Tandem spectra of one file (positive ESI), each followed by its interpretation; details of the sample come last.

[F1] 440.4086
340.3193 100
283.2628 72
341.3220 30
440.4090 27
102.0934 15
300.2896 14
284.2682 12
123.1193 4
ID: Composition C27H54NO3+; not identified further. This scan alone may not settle the call. tR 402 s.

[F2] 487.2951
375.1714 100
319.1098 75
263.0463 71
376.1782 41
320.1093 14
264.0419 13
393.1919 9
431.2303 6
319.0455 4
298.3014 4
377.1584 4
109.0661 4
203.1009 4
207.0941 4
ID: Ion C29H44O4P+, likely [M+H]+ of C29H43O4P; structure open. This scan alone may not settle the call. tR 407 s.
Possible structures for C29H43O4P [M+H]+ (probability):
CC(C)(C)c1cc2c(c(C(C)(C)C)c1)OP(=O)(O)Oc1c(cc(C(C)(C)C)cc1C(C)(C)C)C2, p=0.43
CC(C)(C)c1ccc2c(C(C)(C)C)c1Cc1c(C(C)(C)C)ccc(c1C(C)(C)C)OP(=O)(O)O2, p=0.03
COP1(=O)Oc2c(cc(C(C)(C)C)cc2C(C)(C)C)-c2cc(C(C)(C)C)cc(C(C)(C)C)c2O1, p=0.03
CC(C)(C)c1cc2c(c(C(C)(C)C)c1)Cc1c(cc(C(C)(C)C)cc1C(C)(C)C)OP(=O)(O)O2, p=0.03
other, p=0.48

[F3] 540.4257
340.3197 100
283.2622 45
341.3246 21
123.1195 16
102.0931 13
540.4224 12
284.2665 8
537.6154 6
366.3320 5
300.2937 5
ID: Best ion formula, uncertain: C31H58NO6+. This scan alone may not settle the call. tR 411 s.

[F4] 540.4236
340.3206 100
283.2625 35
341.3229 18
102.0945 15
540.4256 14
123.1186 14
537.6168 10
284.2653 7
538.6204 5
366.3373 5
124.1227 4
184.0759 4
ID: Best ion formula, uncertain: C31H58NO6+. This scan alone may not settle the call. tR 412 s.

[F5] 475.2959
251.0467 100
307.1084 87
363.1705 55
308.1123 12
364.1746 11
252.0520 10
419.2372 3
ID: Best ion formula, uncertain: C28H44O4P+. The call may need more than this one scan. tR 419 s.

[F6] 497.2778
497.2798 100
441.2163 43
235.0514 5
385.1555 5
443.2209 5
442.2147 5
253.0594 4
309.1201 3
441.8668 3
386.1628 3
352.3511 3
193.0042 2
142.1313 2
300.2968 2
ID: Ion C28H43NaO4P+, likely [M+Na]+ of C28H43O4P; structure open. Likely class: Organic phosphoric acids and derivatives. Another ion of the same compound would help confirm this. tR 421 s.

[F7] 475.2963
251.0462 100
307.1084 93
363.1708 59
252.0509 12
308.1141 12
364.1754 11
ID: Best ion formula, uncertain: C28H44O4P+. The call may need more than this one scan. tR 422 s.

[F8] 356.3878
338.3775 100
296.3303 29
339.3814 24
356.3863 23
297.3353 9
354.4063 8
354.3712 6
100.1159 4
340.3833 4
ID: Best ion formula, uncertain: C23H50NO+. The call may need more than this one scan. tR 427 s.

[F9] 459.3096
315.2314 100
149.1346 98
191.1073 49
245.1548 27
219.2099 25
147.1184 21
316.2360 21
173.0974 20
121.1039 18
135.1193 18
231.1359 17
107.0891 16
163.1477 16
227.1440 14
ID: Ion C28H43O5+, likely [M+H]+ of C28H42O5; structure open. Likely class: Prenol lipids. This scan alone may not settle the call. tR 437 s.
Possible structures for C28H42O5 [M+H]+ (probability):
Chaxine B, CC(C)C(C)C=CC(C)C1CCC2C(=CC(=O)OC3(C)CCC(O)CC3=O)C(=O)CCC21C, p=0.38
CC(C)C(C)C=CC(C)C1CCC2C(=CC(=O)OC3CCC(C)(O)C(=O)C3)C(=O)CCC21C, p=0.18
other, p=0.44

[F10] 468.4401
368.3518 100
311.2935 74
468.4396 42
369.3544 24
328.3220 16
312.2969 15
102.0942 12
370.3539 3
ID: Fragments: 368.3518 C23H46NO2+, 328.3220 C20H42NO2+. Tentatively CCCCCCCCCCCCCCCCCC(=O)OCCN1C(C)(C)CC(O)CC1(C)C or a related isomer (C29H57NO3, [M+H]+). tR 439 s.

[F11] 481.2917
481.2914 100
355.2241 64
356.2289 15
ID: Ion C28H42NaO5+, likely [M+Na]+ of C28H42O5; structure open. Likely class: Prenol lipids. tR 439 s.
Possible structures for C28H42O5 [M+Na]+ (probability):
Chaxine B, CC(C)C(C)C=CC(C)C1CCC2C(=CC(=O)OC3(C)CCC(O)CC3=O)C(=O)CCC21C, p=0.30
CC(C)C(C)C=CC(C)C1CCC2C(=CC(=O)OC3CCC(C)(O)C(=O)C3)C(=O)CCC21C, p=0.05
other, p=0.65

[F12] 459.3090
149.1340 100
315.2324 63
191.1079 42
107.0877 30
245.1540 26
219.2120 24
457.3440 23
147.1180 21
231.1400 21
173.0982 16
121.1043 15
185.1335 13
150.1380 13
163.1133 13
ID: Assigned ions: 315.2324 C21H31O2+, 149.1340 C11H17+. Ion C28H43O5+, likely [M+H]+ of C28H42O5; structure open. tR 440 s.
Possible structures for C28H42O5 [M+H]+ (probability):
Chaxine B, CC(C)C(C)C=CC(C)C1CCC2C(=CC(=O)OC3(C)CCC(O)CC3=O)C(=O)CCC21C, p=0.19
other, p=0.81

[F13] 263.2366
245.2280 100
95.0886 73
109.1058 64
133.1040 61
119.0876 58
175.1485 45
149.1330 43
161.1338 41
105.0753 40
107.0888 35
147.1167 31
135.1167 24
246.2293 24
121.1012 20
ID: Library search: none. Formula: undetermined. Precursor loses H2O to 245.2280. Small ions: 161.1338 C12H17+, 149.1330 C11H17+, 121.1012 C9H13+. tR 443 s.

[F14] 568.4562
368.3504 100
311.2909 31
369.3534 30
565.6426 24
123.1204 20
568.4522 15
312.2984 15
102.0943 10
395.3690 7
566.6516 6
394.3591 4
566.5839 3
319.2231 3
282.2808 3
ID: Best ion formula, uncertain: C33H62NO6+. This scan alone may not settle the call. Some main peaks are unassigned, so the spectrum may be mixed. tR 447 s.

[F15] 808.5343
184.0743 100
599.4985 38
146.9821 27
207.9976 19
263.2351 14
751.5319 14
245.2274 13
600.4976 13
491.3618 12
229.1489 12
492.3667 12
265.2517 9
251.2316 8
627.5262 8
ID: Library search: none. Formula: undetermined. tR 451 s.

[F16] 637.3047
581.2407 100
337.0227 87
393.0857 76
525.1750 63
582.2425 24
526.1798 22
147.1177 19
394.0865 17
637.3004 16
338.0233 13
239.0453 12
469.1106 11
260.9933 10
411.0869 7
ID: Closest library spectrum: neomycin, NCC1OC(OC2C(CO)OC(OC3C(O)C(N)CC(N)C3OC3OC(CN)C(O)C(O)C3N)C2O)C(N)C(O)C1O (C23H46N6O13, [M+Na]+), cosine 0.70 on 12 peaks; too weak to name it. Formula: undetermined. Small ions: 147.1177 C11H15+. tR 454 s.

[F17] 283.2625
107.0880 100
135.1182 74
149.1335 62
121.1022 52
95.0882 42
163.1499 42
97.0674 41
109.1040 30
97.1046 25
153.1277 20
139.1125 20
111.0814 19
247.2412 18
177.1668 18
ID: Composition C18H35O2+; not identified further. Some main peaks are unassigned, so the spectrum may be mixed. tR 468 s.

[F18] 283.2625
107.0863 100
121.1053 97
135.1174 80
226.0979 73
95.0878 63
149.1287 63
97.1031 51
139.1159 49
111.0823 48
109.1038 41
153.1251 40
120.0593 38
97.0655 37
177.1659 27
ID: Fragments: 135.1174 C10H15+, 107.0863 C8H11+, 97.0655 C6H9O+. Composition C18H35O2+; not identified further. Some main peaks are unassigned, so the spectrum may be mixed. tR 469 s.

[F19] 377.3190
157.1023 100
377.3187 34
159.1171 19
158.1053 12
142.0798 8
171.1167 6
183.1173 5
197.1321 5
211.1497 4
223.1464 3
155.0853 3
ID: Fragments: 171.1167 C13H15+, 159.1171 C12H15+, 157.1023 C12H13+. Best ion formula, uncertain: C28H41+. tR 473 s.

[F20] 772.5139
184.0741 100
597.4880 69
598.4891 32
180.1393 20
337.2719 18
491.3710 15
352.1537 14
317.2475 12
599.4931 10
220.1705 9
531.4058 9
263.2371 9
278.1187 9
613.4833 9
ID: Assigned ions: 184.0741 C5H15NO4P+, 180.1393 C11H18NO+. Probably PS 35:3, C41H74NO10P, as [M+H]+. tR 474 s.

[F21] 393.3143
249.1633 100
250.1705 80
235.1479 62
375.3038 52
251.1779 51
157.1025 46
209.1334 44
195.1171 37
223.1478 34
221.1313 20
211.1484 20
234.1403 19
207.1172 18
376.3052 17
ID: Fragments: 235.1479 C18H19+, 209.1334 C16H17+, 157.1025 C12H13+. Best ion formula, uncertain: C28H41O+. tR 477 s.

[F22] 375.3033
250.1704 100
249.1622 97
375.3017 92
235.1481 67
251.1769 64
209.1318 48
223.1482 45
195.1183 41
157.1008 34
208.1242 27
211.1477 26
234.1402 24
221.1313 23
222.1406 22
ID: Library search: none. Formula: undetermined. tR 478 s.

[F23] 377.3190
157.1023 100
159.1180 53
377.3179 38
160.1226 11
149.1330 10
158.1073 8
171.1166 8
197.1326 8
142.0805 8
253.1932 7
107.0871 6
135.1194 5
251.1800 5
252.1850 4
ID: Main product ions: 159.1180 C12H15+, 157.1023 C12H13+, 149.1330 C11H17+. Best ion formula, uncertain: C28H41+. tR 482 s.

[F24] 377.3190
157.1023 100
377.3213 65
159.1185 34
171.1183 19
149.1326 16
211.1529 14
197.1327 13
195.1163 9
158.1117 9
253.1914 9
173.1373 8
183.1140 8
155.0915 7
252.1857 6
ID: Best ion formula, uncertain: C28H41+. tR 489 s.

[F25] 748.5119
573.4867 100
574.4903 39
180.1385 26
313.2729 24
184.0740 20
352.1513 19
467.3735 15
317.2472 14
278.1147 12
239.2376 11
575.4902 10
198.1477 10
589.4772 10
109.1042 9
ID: Ion C39H75NO10P+, likely [M+H]+ of C39H74NO10P; structure open. Likely class: Glycerophospholipids. tR 491 s.

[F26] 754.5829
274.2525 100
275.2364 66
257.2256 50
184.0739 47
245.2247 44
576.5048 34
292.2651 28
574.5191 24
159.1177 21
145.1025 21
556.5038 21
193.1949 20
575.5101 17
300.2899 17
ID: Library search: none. Formula: undetermined. Small ions: 159.1177 C12H15+, 145.1025 C11H13+. tR 508 s.

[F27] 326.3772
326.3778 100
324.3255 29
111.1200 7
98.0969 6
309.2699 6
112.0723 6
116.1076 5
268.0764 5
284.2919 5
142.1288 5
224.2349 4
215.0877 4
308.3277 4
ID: Best ion formula, uncertain: C22H48N+. This scan alone may not settle the call. tR 515 s.

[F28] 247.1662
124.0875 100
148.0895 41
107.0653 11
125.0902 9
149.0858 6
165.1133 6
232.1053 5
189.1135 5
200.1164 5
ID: Best ion formula, uncertain: C12H19N6+. The call may need more than this one scan. tR 515 s.

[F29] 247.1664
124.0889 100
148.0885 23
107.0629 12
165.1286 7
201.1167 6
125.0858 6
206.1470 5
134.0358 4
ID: Best ion formula, uncertain: C12H19N6+. The call may need more than this one scan. Some main peaks are unassigned, so the spectrum may be mixed. tR 522 s.

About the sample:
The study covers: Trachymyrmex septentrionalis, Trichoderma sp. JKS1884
Acquired on: maXis
Extract: dichloromethane:methanol 2:1
Treatment: PBS control
Time: day 4
Material: fungus garden
Project: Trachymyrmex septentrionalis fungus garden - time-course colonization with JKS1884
